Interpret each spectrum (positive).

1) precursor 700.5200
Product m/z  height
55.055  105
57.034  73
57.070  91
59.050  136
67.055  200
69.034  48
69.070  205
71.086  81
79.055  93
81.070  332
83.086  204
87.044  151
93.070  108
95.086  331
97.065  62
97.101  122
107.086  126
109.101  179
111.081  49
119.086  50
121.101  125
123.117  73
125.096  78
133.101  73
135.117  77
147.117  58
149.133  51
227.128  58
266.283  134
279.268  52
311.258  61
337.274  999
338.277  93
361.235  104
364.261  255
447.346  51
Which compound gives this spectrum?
By mass alone: 149.133 C11H17+, 147.117 C11H15+, 135.117 C10H15+, 123.117 C9H15+, 109.101 C8H13+, 107.086 C8H11+, 97.101 C7H13+, 97.065 C6H9O+, 95.086 C7H11+, 93.070 C7H9+, 87.044 C4H7O2+, 83.086 C6H11+, 81.070 C6H9+, 79.055 C6H7+, 71.086 C5H11+, 69.070 C5H9+, 67.055 C5H7+, 59.050 C3H7O+, 57.070 C4H9+, 57.034 C3H5O+, 55.055 C4H7+. Observed at 6.2 min.

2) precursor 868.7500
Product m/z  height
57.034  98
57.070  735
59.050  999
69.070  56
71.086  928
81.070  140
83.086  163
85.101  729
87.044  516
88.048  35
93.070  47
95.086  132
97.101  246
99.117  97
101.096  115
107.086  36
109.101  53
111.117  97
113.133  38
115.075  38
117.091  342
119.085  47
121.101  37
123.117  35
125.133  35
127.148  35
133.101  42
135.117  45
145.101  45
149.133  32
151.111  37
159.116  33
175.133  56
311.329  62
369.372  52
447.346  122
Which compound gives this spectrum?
By mass alone: 111.117 C8H15+, 109.101 C8H13+, 99.117 C7H15+, 97.101 C7H13+, 95.086 C7H11+, 87.044 C4H7O2+, 85.101 C6H13+, 83.086 C6H11+, 81.070 C6H9+, 71.086 C5H11+, 69.070 C5H9+, 59.050 C3H7O+, 57.070 C4H9+, 57.034 C3H5O+. Observed at 6.7 min.

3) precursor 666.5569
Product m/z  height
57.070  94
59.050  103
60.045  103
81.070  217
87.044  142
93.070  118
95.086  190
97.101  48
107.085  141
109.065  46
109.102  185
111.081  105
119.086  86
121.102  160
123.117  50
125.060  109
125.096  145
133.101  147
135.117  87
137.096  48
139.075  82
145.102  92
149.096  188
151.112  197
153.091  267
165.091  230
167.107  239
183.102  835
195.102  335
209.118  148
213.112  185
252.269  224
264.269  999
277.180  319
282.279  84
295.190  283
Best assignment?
By mass alone: 151.112 C10H15O+, 145.102 C11H13+, 135.117 C10H15+, 119.086 C9H11+, 109.102 C8H13+, 107.085 C8H11+, 95.086 C7H11+, 93.070 C7H9+, 87.044 C4H7O2+, 81.070 C6H9+, 60.045 C2H6NO+, 59.050 C3H7O+, 57.070 C4H9+. Formula candidates: C40H77NO4P+ 0.24. Observed at 6.7 min.

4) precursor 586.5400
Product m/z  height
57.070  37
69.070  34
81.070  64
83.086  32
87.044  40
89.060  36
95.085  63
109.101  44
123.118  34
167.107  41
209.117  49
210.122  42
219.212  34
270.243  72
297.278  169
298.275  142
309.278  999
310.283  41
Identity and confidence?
Tentative composition C35H72NO5+. Observed at 6.8 min.
Annotated peaks: 81.070 = C6H9+; 95.085 = C7H11+; 109.101 = C8H13+; 167.107 = C10H15O2+; 209.117 = C12H17O3+; 270.243 = C16H32NO2+; 297.278 = C19H37O2+; 298.275 = C18H36NO2+; 309.278 = C20H37O2+

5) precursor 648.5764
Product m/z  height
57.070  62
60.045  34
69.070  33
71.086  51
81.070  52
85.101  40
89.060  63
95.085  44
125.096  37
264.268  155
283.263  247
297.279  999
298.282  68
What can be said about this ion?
Formula candidates: C37H78NO7+ 0.51. Top candidate: [M+NH4]+ of C37H74O7. Assuming C37H78NO7+: peaks explained: 297.279 C19H37O2+, 283.263 C18H35O2+, 264.268 C18H34N+, 95.085 C7H11+, 85.101 C6H13+, 81.070 C6H9+, 71.086 C5H11+, 57.070 C4H9+. Observed at 6.4 min.

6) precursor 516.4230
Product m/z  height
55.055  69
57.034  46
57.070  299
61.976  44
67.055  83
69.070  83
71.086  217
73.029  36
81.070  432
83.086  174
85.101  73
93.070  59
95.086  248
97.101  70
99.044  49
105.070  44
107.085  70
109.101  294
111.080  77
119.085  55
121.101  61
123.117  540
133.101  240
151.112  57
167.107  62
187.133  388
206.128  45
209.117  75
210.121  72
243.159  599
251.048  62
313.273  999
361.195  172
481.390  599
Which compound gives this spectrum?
Tentative composition C29H58NO6+. Observed at 6.0 min.
Annotated peaks: 55.055 = C4H7+; 57.034 = C3H5O+; 57.070 = C4H9+; 67.055 = C5H7+; 69.070 = C5H9+; 71.086 = C5H11+; 81.070 = C6H9+; 83.086 = C6H11+; 85.101 = C6H13+; 93.070 = C7H9+; 95.086 = C7H11+; 97.101 = C7H13+; 99.044 = C5H7O2+; 105.070 = C8H9+; 107.085 = C8H11+; 109.101 = C8H13+; 111.080 = C7H11O+; 119.085 = C9H11+; 123.117 = C9H15+; 151.112 = C10H15O+; 167.107 = C10H15O2+; 187.133 = C10H19O3+; 209.117 = C12H17O3+; 243.159 = C13H23O4+; 313.273 = C19H37O3+; 481.390 = C29H53O5+

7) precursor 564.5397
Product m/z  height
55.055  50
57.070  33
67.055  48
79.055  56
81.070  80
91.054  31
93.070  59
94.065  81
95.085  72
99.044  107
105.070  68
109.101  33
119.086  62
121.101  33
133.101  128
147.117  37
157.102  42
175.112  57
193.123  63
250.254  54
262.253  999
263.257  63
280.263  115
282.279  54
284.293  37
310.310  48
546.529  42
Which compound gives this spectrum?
By mass alone: 119.086 C9H11+, 105.070 C8H9+, 99.044 C5H7O2+, 95.085 C7H11+, 94.065 C6H8N+, 93.070 C7H9+, 81.070 C6H9+, 79.055 C6H7+. Observed at 6.2 min.

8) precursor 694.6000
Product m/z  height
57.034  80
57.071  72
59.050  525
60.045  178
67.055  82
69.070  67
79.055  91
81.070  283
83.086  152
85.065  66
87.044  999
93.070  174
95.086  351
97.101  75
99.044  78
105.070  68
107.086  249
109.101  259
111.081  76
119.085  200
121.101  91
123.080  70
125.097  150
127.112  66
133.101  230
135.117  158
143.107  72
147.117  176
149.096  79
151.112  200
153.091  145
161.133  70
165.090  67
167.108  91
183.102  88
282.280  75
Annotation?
Tentative composition C42H80NO6+. Another ion of the same compound would help confirm this. Observed at 6.7 min.
Annotated peaks: 57.034 = C3H5O+; 57.071 = C4H9+; 59.050 = C3H7O+; 60.045 = C2H6NO+; 67.055 = C5H7+; 69.070 = C5H9+; 79.055 = C6H7+; 81.070 = C6H9+; 83.086 = C6H11+; 85.065 = C5H9O+; 87.044 = C4H7O2+; 93.070 = C7H9+; 95.086 = C7H11+; 97.101 = C7H13+; 99.044 = C5H7O2+; 105.070 = C8H9+; 107.086 = C8H11+; 109.101 = C8H13+; 111.081 = C7H11O+; 119.085 = C9H11+; 127.112 = C8H15O+; 135.117 = C10H15+; 143.107 = C8H15O2+; 147.117 = C11H15+; 149.096 = C10H13O+; 151.112 = C10H15O+; 153.091 = C9H13O2+; 161.133 = C12H17+; 167.108 = C10H15O2+; 183.102 = C10H15O3+; 282.280 = C18H36NO+

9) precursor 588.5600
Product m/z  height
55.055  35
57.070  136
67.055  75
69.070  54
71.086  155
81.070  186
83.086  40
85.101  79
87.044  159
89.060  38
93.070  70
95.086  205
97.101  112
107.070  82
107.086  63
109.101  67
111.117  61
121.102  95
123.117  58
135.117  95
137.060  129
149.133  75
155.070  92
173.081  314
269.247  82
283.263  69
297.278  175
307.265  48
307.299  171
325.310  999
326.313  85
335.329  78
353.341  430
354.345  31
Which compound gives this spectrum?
By mass alone: 155.070 C8H11O3+, 149.133 C11H17+, 135.117 C10H15+, 123.117 C9H15+, 111.117 C8H15+, 109.101 C8H13+, 107.086 C8H11+, 107.070 C4H11O3+, 97.101 C7H13+, 95.086 C7H11+, 93.070 C7H9+, 87.044 C4H7O2+, 85.101 C6H13+, 81.070 C6H9+, 71.086 C5H11+, 69.070 C5H9+, 67.055 C5H7+, 57.070 C4H9+. Observed at 6.4 min.

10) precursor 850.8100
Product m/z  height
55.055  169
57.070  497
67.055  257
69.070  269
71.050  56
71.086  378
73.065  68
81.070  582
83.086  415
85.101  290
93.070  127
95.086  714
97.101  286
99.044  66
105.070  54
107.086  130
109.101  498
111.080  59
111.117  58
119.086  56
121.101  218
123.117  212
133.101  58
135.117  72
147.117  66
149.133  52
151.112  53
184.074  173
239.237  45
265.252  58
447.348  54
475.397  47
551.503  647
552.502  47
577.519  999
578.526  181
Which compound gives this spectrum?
By mass alone: 151.112 C10H15O+, 149.133 C11H17+, 147.117 C11H15+, 135.117 C10H15+, 123.117 C9H15+, 119.086 C9H11+, 111.117 C8H15+, 109.101 C8H13+, 107.086 C8H11+, 105.070 C8H9+, 97.101 C7H13+, 95.086 C7H11+, 93.070 C7H9+, 85.101 C6H13+, 83.086 C6H11+, 81.070 C6H9+, 73.065 C4H9O+, 71.086 C5H11+, 71.050 C4H7O+, 69.070 C5H9+, 67.055 C5H7+, 57.070 C4H9+, 55.055 C4H7+. Observed at 6.6 min.

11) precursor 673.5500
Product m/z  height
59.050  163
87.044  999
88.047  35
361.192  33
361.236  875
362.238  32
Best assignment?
By mass alone: 87.044 C4H7O2+, 59.050 C3H7O+. Observed at 6.8 min.

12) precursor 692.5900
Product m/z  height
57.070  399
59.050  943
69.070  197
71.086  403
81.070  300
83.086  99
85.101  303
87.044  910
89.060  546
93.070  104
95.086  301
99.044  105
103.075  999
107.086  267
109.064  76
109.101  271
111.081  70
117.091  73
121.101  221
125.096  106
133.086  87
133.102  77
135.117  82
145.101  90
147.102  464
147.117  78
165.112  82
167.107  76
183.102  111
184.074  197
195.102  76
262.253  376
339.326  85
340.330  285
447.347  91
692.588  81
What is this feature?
By mass alone: 147.117 C11H15+, 147.102 C7H15O3+, 145.101 C11H13+, 135.117 C10H15+, 117.091 C6H13O2+, 111.081 C7H11O+, 109.101 C8H13+, 107.086 C8H11+, 99.044 C5H7O2+, 95.086 C7H11+, 93.070 C7H9+, 89.060 C4H9O2+, 87.044 C4H7O2+, 85.101 C6H13+, 83.086 C6H11+, 81.070 C6H9+, 71.086 C5H11+, 69.070 C5H9+, 59.050 C3H7O+, 57.070 C4H9+. Possible markers: 89.060 (polyethylene glycol unit). Observed at 6.8 min.

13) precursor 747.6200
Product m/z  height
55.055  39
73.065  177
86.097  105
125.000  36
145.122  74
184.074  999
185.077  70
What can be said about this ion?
By mass alone: 86.097 C5H12N+, 73.065 C4H9O+. Observed at 7.0 min.

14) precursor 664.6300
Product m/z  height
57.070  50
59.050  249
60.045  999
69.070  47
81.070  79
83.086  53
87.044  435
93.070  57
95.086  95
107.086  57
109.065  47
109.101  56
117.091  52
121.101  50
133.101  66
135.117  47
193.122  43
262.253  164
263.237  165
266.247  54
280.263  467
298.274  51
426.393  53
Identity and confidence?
By mass alone: 117.091 C6H13O2+, 109.101 C8H13+, 107.086 C8H11+, 95.086 C7H11+, 93.070 C7H9+, 87.044 C4H7O2+, 83.086 C6H11+, 81.070 C6H9+, 60.045 C2H6NO+, 59.050 C3H7O+, 57.070 C4H9+. Observed at 6.5 min.

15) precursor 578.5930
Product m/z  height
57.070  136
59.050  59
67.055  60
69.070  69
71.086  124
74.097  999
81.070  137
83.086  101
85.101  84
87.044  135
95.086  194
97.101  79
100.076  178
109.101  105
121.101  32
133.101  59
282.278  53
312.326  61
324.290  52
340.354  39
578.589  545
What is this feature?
By mass alone: 109.101 C8H13+, 97.101 C7H13+, 95.086 C7H11+, 87.044 C4H7O2+, 85.101 C6H13+, 83.086 C6H11+, 81.070 C6H9+, 74.097 C4H12N+, 71.086 C5H11+, 69.070 C5H9+, 67.055 C5H7+, 59.050 C3H7O+, 57.070 C4H9+. Observed at 6.8 min.

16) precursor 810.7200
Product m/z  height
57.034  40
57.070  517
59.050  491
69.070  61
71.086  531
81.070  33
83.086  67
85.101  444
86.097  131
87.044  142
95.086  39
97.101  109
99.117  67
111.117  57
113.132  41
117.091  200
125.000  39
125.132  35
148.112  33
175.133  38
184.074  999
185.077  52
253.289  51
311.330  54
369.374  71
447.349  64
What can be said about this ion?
By mass alone: 111.117 C8H15+, 99.117 C7H15+, 97.101 C7H13+, 87.044 C4H7O2+, 86.097 C5H12N+, 85.101 C6H13+, 83.086 C6H11+, 71.086 C5H11+, 69.070 C5H9+, 59.050 C3H7O+, 57.070 C4H9+. Observed at 6.0 min.

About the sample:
Source: Homo sapiens
Acquired on: Q Exactive
This injection: method: C18 positive ESI, Q Exactive; extract: ethanol-water (9:1); material: nasal cavity; clinical group: healthy
Dataset: Amerindians UrbanizationGradient
